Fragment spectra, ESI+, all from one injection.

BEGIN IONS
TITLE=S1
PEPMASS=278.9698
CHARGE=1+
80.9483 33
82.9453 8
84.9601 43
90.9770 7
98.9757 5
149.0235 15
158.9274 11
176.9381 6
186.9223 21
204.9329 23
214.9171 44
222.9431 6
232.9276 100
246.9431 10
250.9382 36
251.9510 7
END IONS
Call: Likely inorganic or metal-containing ion. Estimated probability 0.80. Retention time: 277 s.

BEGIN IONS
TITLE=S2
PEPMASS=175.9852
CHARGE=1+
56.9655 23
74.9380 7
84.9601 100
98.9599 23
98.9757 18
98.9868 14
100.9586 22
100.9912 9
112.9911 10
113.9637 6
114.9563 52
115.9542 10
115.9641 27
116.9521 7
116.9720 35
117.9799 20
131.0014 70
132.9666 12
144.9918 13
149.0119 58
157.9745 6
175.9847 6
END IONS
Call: Likely inorganic or metal-containing ion. Estimated probability 0.80. Retention time: 277 s.

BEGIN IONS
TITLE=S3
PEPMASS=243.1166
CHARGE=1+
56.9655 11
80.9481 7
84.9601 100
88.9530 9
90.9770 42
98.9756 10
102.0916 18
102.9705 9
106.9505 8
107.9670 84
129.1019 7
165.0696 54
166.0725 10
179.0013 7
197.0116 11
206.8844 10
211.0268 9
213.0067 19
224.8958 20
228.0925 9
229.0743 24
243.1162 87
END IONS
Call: Losses from the precursor: C6H6 to 165.0696. Small ions: 129.1019 C6H13N2O+, 102.0916 C5H12NO+. No confident formula. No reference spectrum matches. Retention time: 276 s.

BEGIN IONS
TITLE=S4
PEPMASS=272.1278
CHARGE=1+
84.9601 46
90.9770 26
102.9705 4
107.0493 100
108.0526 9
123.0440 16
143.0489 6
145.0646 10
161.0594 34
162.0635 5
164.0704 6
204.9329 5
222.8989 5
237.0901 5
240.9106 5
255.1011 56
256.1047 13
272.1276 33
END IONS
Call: Composition C16H18NO3+; not identified further. A better scan would help confirm this. Estimated probability 0.98. Retention time: 276 s.
Peak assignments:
272.1276 C16H18NO3+ precursor
255.1011 C16H15O3+ (NH3 lost)
164.0704 C9H10NO2+
161.0594 C10H9O2+
145.0646 C10H9O+
143.0489 C10H7O+
123.0440 C7H7O2+
107.0493 C7H7O+

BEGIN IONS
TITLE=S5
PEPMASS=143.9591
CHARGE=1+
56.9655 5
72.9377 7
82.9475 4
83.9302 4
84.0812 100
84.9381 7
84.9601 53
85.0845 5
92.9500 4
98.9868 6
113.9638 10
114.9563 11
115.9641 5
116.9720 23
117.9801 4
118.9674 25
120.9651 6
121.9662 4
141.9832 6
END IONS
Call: Likely inorganic or metal-containing ion. Estimated probability 0.65. Retention time: 279 s.

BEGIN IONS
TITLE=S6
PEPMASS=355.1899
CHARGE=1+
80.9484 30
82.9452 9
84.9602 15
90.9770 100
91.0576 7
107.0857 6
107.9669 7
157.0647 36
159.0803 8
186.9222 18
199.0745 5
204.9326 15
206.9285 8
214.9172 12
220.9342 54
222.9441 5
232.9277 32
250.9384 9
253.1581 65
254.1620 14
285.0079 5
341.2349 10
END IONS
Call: Likely formula C22H26O4 ([M+H]+, ion C22H27O4+). Much of the strong signal is not assigned to this ion. Retention time: 278 s.

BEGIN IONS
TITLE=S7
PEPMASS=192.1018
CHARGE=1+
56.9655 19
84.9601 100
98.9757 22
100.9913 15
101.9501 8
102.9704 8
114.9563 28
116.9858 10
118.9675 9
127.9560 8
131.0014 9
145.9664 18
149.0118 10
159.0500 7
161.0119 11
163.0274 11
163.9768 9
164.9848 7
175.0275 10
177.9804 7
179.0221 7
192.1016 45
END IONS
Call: Best ion formula, uncertain: C11H14NO2+. Much of the strong signal is not assigned to this ion. Retention time: 278 s.

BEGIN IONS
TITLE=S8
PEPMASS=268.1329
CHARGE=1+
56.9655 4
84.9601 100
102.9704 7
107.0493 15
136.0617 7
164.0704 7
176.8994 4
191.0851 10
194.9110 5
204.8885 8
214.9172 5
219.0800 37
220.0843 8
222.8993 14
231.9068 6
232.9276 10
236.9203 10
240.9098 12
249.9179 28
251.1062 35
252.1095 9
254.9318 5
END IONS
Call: Composition C17H18NO2+; not identified further. Much of the strong signal is not assigned to this ion. Retention time: 277 s.

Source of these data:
Organism or sample type: Nelumbo nucifera
MS platform: Q Exactive
Study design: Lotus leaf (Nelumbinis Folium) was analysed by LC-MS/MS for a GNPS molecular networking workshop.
Method: Q Exactive
Material: leaf
Study: Workshop molecular network
Repository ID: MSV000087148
